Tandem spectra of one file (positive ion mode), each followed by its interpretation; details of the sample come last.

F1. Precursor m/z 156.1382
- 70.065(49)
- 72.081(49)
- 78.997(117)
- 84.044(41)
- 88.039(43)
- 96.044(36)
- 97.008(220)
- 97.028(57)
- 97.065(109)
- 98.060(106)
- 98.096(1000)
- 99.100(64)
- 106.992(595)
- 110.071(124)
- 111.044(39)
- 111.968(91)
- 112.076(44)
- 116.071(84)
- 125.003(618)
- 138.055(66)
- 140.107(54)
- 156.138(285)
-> Main product ions: 140.107 C8H14NO+, 98.096 C6H12N+, 98.060 C5H8NO+, 97.065 C6H9O+, 72.081 C4H10N+, 70.065 C4H8N+. Likely formula C9H17NO ([M+H]+, ion C9H18NO+). RT = 0.3 min

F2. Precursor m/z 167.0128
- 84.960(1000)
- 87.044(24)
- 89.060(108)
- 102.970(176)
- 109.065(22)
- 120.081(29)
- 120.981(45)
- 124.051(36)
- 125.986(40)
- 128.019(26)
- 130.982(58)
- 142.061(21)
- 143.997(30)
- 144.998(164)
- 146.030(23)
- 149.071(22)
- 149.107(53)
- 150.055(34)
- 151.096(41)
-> Likely inorganic or metal-containing ion. Confidence 0.80. RT = 0.4 min

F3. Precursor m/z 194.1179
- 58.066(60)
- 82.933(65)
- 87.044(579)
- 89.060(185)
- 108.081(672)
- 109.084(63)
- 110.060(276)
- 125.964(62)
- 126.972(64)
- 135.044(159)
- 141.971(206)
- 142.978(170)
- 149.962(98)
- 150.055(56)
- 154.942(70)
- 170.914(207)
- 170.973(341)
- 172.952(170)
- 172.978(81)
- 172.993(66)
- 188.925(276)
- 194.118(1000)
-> Fragments: 110.060 C6H8NO+, 108.081 C7H10N+, 87.044 C4H7O2+. Ion formula probably C11H16NO2+. Confidence 0.84. RT = 0.4 min

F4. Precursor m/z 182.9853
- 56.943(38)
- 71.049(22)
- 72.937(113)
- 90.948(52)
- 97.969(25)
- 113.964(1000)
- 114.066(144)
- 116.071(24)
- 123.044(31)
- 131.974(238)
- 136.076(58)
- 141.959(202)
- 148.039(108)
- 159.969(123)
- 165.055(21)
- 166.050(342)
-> Likely inorganic or metal-containing ion. Confidence 0.80. RT = 0.4 min

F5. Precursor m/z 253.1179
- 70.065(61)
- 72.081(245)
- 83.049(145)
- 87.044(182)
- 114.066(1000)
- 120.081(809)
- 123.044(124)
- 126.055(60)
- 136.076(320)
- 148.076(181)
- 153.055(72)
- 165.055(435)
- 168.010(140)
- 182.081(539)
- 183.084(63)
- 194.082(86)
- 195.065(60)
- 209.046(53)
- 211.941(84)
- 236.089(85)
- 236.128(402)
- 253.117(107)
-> Ion formula probably C12H17N2O4+. Class: Carboxylic acids and derivatives. Confidence 0.58. RT = 0.5 min.
Possible structures for C12H16N2O4 [M+H]+ (probability): CC(N)C(=O)NC(Cc1ccc(O)cc1)C(=O)O, p=0.38; H-Beta-Ala-Tyr-OH, NCCC(=O)NC(Cc1ccc(O)cc1)C(=O)O, p=0.06; other, p=0.56

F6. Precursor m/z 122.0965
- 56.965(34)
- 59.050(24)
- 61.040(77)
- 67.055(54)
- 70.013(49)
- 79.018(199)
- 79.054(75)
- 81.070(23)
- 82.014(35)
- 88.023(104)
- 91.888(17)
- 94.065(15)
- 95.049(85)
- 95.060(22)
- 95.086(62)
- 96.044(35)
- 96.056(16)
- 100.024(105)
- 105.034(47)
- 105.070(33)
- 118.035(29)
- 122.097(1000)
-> The ion is C8H12N+. A better scan would help confirm this. RT = 0.4 min

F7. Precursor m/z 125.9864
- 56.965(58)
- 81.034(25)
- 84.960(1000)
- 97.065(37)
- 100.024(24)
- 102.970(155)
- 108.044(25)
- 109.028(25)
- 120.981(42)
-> Likely calcium adduct ion: CaC3H4NO2+. Confidence 0.65. RT = 0.4 min

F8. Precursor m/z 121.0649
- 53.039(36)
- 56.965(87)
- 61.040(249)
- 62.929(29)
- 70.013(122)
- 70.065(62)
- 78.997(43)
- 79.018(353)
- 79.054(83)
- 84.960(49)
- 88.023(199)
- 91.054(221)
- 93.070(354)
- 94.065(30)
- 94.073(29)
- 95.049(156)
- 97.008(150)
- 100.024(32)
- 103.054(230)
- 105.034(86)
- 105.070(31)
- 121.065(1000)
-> Mass differences fit H2O to 103.054, CO to 93.070, CH2O to 91.054, C3H6 to 79.018. Fragments with one fitting formula: 103.054 C8H7+, 95.049 C6H7O+, 93.070 C7H9+, 91.054 C7H7+, 79.018 C5H3O+. RT = 0.4 min

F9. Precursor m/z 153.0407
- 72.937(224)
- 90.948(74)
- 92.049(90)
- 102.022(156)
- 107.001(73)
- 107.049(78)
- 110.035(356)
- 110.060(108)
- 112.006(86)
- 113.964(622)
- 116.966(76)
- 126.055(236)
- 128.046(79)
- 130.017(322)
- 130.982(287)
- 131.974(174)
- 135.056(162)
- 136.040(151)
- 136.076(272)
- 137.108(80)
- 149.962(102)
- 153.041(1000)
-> Likely formula C5H4N4O2 ([M+H]+, ion C5H5N4O2+). RT = 0.4 min

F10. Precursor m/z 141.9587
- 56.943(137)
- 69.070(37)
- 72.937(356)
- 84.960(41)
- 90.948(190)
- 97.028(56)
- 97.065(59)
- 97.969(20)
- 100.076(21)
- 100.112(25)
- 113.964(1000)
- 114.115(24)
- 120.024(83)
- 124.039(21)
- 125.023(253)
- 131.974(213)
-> Likely inorganic or metal-containing ion. Confidence 0.80. RT = 0.4 min

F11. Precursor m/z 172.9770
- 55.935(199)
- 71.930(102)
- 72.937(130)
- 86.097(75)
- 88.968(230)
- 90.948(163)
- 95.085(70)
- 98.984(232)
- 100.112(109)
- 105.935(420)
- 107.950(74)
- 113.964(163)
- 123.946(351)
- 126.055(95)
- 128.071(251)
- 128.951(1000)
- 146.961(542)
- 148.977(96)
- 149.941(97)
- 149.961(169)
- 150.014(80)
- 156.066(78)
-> Likely inorganic or metal-containing ion. Confidence 0.80. RT = 0.4 min

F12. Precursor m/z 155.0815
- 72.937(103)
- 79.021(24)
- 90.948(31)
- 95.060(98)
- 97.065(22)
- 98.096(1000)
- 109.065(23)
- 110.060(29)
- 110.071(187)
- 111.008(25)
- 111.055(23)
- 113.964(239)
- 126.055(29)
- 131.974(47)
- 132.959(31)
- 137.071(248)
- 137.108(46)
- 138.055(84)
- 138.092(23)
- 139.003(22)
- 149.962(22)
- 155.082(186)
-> Fragments: 138.055 C7H8NO2+, 137.071 C7H9N2O+, 95.060 C5H7N2+. Likely formula C7H10N2O2 ([M+H]+, ion C7H11N2O2+). Much of the strong signal is not assigned to this ion. RT = 0.3 min

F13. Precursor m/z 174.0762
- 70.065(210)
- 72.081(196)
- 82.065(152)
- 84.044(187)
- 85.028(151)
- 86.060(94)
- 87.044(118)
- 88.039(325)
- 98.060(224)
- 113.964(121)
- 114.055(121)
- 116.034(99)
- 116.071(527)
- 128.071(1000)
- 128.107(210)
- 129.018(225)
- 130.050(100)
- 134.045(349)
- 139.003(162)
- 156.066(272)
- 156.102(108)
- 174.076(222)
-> Peaks explained: 128.071 C6H10NO2+, 116.071 C5H10NO2+. Likely formula C7H11NO4 ([M+H]+, ion C7H12NO4+). Class: Carboxylic acids and derivatives. Confidence 0.84. RT = 0.3 min.
Possible structures for C7H11NO4 [M+H]+ (probability): 2-(prop-1-en-2-ylamino)butanedioic acid, C=C(C)NC(CC(=O)O)C(=O)O, p=0.12; other, p=0.88

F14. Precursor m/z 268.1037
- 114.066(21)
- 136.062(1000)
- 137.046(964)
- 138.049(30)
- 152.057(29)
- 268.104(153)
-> Main product ions: 137.046 C5H5N4O+, 136.062 C5H6N5+. [M+H]+ of C10H13N5O4, probably Adenosine, Nc1ncnc2c1ncn2C1OC(CO)C(O)C1O. Class: Purine nucleosides. Confidence 0.80. RT = 0.4 min.
Possible structures for C10H13N5O4 [M+H]+ (probability): Adenosine, Nc1ncnc2c1ncn2C1OC(CO)C(O)C1O, p=0.80; other, p=0.20

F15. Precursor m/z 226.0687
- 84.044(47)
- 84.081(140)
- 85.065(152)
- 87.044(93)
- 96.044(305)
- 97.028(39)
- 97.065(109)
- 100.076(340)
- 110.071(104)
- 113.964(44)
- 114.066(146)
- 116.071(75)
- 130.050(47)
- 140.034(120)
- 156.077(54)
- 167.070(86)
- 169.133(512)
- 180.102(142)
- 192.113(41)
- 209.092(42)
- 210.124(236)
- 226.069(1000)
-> Ion formula probably C8H13NNaO5+. A better scan would help confirm this. Confidence 0.69. RT = 0.3 min

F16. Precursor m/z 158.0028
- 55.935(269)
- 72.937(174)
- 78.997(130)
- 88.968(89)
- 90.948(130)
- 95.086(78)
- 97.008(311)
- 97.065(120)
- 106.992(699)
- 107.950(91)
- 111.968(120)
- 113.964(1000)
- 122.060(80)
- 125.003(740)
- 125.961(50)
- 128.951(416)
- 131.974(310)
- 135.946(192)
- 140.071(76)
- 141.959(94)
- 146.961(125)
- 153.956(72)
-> Likely iron adduct ion: FeC5H10O2+. Confidence 0.97. RT = 0.4 min

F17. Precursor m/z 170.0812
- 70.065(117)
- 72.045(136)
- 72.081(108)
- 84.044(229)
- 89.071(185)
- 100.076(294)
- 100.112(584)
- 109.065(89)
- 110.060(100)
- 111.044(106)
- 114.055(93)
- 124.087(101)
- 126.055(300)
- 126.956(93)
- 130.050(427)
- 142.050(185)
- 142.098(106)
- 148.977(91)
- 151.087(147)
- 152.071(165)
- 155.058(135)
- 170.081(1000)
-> The ion is C8H12NO3+. Confidence 1.00. RT = 0.4 min

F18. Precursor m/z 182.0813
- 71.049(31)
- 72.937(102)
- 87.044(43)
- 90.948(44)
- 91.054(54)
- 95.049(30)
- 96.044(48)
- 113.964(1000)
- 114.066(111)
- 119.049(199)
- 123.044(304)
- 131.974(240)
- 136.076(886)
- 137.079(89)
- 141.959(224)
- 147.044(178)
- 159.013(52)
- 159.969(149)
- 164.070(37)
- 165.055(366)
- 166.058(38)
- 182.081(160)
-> Assigned ions: 165.055 C9H9O3+, 136.076 C8H10NO+. The ion is C9H12NO3+. Class: Carboxylic acids and derivatives. Confidence 1.00. RT = 0.4 min

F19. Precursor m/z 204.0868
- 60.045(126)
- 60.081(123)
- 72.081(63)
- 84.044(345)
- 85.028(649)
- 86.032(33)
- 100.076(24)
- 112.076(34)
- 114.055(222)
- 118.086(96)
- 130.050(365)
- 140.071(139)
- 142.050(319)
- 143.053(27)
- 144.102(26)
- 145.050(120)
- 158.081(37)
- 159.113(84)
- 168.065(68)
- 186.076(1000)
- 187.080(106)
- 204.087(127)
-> Main product ions: 186.076 C8H12NO4+, 130.050 C5H8NO3+, 85.028 C4H5O2+. Likely formula C8H13NO5 ([M+H]+, ion C8H14NO5+). Confidence 0.82. RT = 0.3 min

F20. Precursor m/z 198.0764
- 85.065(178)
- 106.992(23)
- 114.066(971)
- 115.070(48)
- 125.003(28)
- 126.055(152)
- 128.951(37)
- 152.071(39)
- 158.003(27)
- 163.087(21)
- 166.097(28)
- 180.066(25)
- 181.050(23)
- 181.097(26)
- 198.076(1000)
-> Ion formula probably C9H12NO4+. A better scan would help confirm this. RT = 0.4 min

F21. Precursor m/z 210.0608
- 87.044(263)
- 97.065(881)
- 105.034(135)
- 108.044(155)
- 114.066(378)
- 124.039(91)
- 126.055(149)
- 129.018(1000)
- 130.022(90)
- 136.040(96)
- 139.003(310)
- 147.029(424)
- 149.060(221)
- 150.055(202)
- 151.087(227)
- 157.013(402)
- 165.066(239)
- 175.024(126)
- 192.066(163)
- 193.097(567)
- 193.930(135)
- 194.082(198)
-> Tentatively Citric acid, O=C(O)CC(O)(CC(=O)O)C(=O)O or a related isomer (C6H8O7, [M+NH4]+). RT = 0.3 min

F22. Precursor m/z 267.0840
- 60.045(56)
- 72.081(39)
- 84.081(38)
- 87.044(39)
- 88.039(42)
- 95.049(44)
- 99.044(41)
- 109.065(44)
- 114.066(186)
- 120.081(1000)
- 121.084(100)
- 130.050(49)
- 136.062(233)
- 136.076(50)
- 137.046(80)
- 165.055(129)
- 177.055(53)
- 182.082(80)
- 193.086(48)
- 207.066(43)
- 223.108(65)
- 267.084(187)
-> Fragments with one fitting formula: 137.046 C5H5N4O+, 136.062 C5H6N5+, 120.081 C8H10N+, 114.066 C4H8N3O+, 60.045 C2H6NO+. RT = 0.4 min

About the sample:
Species: Homo sapiens
Acquired on: Q Exactive
Method: positive mode, Q Exactive
Clinical group: schizophrenia
Material: stool
Project: Schizophrenia and aging study
Repository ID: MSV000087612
